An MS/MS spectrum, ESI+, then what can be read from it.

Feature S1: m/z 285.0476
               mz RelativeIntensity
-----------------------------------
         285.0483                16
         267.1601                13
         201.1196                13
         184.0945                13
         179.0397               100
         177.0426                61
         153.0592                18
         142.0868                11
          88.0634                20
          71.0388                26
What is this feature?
No confident formula. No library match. Retention 0.4 min.

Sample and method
Study design: Male C57BL6 mice were fed control or high-fat diet, some given streptozotocin, and some switched back from high-fat to control chow (diet reversal). Plasma, sciatic nerve and dorsal root ganglia were collected at 16 or 24 weeks of age to study effects on neuropathy by lipidomics.
Run type: pooled QC
Data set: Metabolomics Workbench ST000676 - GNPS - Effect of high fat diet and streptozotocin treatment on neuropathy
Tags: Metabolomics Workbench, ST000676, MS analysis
